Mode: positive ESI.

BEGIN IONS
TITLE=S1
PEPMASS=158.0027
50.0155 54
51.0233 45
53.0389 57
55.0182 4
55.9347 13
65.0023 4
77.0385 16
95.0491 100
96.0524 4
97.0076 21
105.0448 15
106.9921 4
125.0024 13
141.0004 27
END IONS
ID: No confident formula. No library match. Observed at 137 s.

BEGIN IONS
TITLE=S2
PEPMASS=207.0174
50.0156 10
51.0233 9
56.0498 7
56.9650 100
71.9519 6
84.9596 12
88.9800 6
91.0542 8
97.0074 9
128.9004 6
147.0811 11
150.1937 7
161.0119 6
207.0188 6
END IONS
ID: Probably not a sample metabolite as such: calcium adduct ion, CaC5H11O6+. Estimated probability 0.69. Observed at 138 s.

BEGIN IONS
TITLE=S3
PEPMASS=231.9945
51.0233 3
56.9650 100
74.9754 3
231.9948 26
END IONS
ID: Likely inorganic or metal-containing ion. Estimated probability 0.80. Observed at 139 s.

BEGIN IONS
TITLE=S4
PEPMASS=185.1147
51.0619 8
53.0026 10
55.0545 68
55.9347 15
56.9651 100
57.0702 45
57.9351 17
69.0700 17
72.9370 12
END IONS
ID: By mass alone: 57.0702 C4H9+. No confident formula. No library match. Observed at 134 s.

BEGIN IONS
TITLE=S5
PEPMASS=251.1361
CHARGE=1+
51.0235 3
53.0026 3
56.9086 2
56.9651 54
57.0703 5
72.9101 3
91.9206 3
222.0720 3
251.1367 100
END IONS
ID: The ion is C11H20N2NaO3+. This ion alone may not settle the call. Observed at 138 s.

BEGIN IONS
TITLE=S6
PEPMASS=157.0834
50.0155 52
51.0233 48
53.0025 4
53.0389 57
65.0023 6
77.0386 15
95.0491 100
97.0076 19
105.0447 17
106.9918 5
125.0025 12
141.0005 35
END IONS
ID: Ion formula probably C6H14NaO3+. This spectrum alone may not be enough to confirm it. Observed at 133 s.

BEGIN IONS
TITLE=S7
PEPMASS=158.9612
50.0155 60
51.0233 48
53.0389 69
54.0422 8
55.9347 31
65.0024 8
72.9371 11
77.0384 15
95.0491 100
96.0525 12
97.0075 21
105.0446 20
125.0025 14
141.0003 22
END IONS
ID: Probably not a sample metabolite as such: iron adduct ion, FeC3H5NO3+. This scan alone may not settle the call. Estimated probability 0.95. Observed at 134 s.

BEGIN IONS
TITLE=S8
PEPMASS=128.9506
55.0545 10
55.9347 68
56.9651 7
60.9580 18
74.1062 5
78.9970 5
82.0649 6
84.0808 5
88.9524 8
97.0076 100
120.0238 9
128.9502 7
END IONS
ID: Probably not a sample metabolite as such: iron adduct ion, FeC2H3NO2+. Estimated probability 0.97. Observed at 136 s.

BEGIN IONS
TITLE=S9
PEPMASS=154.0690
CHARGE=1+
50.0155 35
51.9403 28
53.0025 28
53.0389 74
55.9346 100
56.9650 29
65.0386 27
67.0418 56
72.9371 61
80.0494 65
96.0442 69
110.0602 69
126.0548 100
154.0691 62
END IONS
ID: The ion is C7H9N2O2+. Likely class: Pyridines and derivatives. What was isolated is the M+1 isotope of that ion. Estimated probability 0.95. Observed at 137 s.

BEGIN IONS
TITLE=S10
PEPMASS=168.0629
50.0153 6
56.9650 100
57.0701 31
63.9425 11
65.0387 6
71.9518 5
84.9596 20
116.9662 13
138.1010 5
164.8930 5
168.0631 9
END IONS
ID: By mass alone: 57.0701 C4H9+. No confident formula. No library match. Observed at 139 s.

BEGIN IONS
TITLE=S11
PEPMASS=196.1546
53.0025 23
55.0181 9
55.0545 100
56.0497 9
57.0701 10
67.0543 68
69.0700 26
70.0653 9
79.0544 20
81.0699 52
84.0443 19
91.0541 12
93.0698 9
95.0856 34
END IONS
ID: No confident formula. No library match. Observed at 134 s.

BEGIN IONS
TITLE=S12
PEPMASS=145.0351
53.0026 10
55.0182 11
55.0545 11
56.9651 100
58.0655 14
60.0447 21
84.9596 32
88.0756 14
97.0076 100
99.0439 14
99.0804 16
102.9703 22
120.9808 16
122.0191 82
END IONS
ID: By mass alone: 99.0439 C5H7O2+. No confident formula. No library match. Observed at 136 s.

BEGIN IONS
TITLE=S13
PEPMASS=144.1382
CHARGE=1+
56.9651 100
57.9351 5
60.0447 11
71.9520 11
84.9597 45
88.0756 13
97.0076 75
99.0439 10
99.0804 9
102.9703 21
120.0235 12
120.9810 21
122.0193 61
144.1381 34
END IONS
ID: Ion formula probably C8H18NO+. This spectrum alone may not be enough to confirm it. Much of the strong signal is not assigned to this ion. Observed at 134 s.

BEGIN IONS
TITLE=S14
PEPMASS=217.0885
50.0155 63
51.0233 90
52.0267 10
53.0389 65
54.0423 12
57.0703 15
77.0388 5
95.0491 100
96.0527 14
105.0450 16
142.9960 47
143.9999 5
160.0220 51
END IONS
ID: By mass alone: 95.0491 C6H7O+, 57.0703 C4H9+, 53.0389 C4H5+, 51.0233 C4H3+. Ranked ion formulas (unconfirmed): C10H17O3S+ (54% of fragment height). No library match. Observed at 133 s.

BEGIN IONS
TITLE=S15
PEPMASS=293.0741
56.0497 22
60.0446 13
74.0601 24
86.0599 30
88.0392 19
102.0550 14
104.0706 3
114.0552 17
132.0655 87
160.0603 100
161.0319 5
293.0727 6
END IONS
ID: Ion formula probably C11H14N2NaO6+. This spectrum alone may not be enough to confirm it. Estimated probability 0.59. Observed at 137 s.
Fragment ions: 56.0497 C3H6N+ | 60.0446 C2H6NO+ | 74.0601 C3H8NO+ | 86.0599 C4H8NO+ | 88.0392 C3H6NO2+ | 102.0550 C4H8NO2+ (loss of C7H6NNaO4) | 114.0552 C5H8NO2+ (loss of C6H6NNaO4) | 132.0655 C5H10NO3+ (loss of C6H4NNaO3) | 160.0603 C6H10NO4+ (loss of C5H4NNaO2) | 161.0319 C6H6N2NaO2+ (loss of C5H8O4) | 293.0727 C11H14N2NaO6+ precursor

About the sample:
Source: Homo sapiens
MS platform: Q Exactive
This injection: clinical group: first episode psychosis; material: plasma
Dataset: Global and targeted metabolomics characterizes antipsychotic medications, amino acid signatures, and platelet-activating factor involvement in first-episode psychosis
